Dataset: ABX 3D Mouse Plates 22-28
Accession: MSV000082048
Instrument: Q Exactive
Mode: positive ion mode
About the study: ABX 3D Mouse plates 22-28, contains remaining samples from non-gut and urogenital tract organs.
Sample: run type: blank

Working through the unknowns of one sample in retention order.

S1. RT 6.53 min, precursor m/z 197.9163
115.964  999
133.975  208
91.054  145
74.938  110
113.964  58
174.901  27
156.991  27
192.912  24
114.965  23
Likely inorganic or metal-containing ion. (p = 0.80)

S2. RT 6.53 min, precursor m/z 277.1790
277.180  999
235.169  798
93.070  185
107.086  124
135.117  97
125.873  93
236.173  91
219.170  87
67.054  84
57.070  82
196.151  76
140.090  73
Tentative composition C17H25O3+. (p = 0.51).
Ranked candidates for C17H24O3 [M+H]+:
- (2-oxocyclohexyl) adamantane-1-carboxylate, O=C1CCCCC1OC(=O)C12CC3CC(CC(C3)C1)C2, p=0.12
- none of these, p=0.88
Peak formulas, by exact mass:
- m/z 57.070 C4H9+
- m/z 67.054 C5H7+
- m/z 93.070 C7H9+
- m/z 107.086 C8H11+
- m/z 135.117 C10H15+
- m/z 235.169 C15H23O2+ loss of C2H2O
- m/z 277.180 precursor

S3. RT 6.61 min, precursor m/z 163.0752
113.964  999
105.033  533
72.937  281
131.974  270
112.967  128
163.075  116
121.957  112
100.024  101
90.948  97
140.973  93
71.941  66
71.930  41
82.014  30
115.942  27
Ion formula C10H11O2+; adduct and structure open. Some main peaks are unassigned, so the spectrum may be mixed.

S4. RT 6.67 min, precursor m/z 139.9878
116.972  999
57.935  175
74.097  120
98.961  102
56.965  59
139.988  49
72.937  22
Likely inorganic or metal-containing ion. This scan alone may not settle the call. (p = 0.78)

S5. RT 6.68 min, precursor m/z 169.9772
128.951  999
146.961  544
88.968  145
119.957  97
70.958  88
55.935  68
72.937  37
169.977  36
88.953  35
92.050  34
Likely inorganic or metal-containing ion. (p = 0.80)

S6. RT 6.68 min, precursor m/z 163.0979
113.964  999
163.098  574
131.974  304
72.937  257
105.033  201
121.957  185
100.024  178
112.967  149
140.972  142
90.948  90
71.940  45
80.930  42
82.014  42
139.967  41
Tentative composition C8H11N4+. This spectrum alone may not be enough to confirm it. Some main peaks are unassigned, so the spectrum may be mixed.

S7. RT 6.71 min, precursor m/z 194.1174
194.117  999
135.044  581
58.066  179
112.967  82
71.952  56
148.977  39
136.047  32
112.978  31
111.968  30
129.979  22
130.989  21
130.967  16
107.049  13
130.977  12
C11H16NO2+; most likely C11H16NO2 as [M]+. No structure assigned. (p = 0.80).
Ranked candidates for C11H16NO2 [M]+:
- (4-carboxyphenyl)methyl-trimethylazanium, C[N+](C)(C)Cc1ccc(C(=O)O)cc1, p=0.48
- (3-carboxyphenyl)methyl-trimethylazanium, C[N+](C)(C)Cc1cccc(C(=O)O)c1, p=0.03
- none of these, p=0.49
Peak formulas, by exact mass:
- m/z 58.066 C3H8N+
- m/z 135.044 C8H7O2+ loss of C3H9N
- m/z 194.117 precursor

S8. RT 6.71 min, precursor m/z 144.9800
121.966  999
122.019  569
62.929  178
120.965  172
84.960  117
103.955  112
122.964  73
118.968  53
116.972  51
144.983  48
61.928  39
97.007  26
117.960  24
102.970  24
Likely inorganic or metal-containing ion. (p = 0.80)

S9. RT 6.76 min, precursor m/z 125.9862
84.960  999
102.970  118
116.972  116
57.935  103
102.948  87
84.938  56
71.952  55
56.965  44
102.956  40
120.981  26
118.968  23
Likely inorganic or metal-containing ion. (p = 0.80)

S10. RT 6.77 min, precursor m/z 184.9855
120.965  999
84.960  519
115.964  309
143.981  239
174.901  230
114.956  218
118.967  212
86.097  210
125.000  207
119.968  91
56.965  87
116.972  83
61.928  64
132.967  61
Likely inorganic or metal-containing ion. (p = 0.80)

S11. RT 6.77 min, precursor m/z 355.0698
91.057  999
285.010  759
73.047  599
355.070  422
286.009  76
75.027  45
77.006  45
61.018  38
Likely siloxane background ion. (p = 0.95)

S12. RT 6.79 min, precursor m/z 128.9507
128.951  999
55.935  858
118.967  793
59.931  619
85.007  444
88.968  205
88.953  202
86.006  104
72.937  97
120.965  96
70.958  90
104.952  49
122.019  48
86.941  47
Likely inorganic or metal-containing ion. (p = 0.80)

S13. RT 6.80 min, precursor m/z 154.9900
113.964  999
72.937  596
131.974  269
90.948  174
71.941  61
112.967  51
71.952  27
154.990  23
Likely inorganic or metal-containing ion. (p = 0.80)

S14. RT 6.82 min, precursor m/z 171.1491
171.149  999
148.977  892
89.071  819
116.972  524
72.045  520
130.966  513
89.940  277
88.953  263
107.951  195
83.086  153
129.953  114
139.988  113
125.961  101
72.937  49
Tentative composition C9H19N2O+. Some main peaks are unassigned, so the spectrum may be mixed.

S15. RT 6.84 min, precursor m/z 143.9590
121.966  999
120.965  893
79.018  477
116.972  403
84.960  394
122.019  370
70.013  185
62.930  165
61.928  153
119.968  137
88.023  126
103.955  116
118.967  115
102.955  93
Likely inorganic or metal-containing ion. (p = 0.80)

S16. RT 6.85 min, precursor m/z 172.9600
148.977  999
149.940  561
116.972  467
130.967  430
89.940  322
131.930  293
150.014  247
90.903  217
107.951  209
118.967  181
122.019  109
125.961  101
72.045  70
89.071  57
Likely inorganic or metal-containing ion. (p = 0.80)

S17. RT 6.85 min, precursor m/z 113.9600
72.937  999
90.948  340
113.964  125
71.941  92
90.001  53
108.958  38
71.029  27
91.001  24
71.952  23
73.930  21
Likely inorganic or metal-containing ion. (p = 0.80)

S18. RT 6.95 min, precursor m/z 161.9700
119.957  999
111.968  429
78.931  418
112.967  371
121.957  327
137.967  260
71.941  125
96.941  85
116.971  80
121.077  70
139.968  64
Likely inorganic or metal-containing ion. (p = 0.80)

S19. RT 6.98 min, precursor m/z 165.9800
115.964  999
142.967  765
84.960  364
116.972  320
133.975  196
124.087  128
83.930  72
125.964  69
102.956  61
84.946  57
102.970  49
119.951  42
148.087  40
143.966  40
Likely inorganic or metal-containing ion. (p = 0.80)

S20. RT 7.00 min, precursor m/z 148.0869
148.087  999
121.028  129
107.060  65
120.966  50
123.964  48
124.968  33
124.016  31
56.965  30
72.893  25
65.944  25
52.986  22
Tentative composition C8H10N3+.

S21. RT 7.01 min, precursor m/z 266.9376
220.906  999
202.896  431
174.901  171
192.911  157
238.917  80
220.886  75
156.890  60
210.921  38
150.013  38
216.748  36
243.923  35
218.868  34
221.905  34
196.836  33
Likely inorganic or metal-containing ion. (p = 0.80)

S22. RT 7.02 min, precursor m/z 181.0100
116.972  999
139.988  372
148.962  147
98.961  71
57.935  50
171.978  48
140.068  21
Likely inorganic or metal-containing ion. (p = 0.80)

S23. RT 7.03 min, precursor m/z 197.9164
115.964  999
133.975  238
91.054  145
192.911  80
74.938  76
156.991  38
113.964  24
Likely inorganic or metal-containing ion. (p = 0.80)

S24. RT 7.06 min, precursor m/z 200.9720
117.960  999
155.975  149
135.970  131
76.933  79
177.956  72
Likely inorganic or metal-containing ion. (p = 0.80)

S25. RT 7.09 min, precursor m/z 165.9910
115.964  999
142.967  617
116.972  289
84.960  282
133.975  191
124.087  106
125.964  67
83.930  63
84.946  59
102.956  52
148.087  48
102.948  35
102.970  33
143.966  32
Likely inorganic or metal-containing ion. (p = 0.80)

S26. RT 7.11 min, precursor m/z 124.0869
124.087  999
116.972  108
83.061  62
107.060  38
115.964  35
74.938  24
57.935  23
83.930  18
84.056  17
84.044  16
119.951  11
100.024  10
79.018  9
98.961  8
Ion formula C6H10N3+; adduct and structure open.

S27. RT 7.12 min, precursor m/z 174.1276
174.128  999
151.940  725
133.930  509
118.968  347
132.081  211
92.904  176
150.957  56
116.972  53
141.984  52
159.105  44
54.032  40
Tentative composition C12H16N+. This scan alone may not settle the call. Some main peaks are unassigned, so the spectrum may be mixed.

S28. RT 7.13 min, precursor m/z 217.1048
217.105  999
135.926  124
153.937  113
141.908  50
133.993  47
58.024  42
Likely inorganic or metal-containing ion. This scan alone may not settle the call. (p = 0.78)

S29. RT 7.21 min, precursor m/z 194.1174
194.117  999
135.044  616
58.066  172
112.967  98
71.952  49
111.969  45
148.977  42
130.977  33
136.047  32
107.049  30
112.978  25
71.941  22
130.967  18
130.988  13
[M]+ of C11H16NO2; best candidate, uncertain: (4-carboxyphenyl)methyl-trimethylazanium, C[N+](C)(C)Cc1ccc(C(=O)O)cc1. (p = 0.53).
Ranked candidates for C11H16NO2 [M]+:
- (4-carboxyphenyl)methyl-trimethylazanium, C[N+](C)(C)Cc1ccc(C(=O)O)cc1, p=0.53
- none of these, p=0.47
Peak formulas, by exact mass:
- m/z 58.066 C3H8N+
- m/z 107.049 C7H7O+ loss of C4H9NO
- m/z 135.044 C8H7O2+ loss of C3H9N
- m/z 194.117 precursor
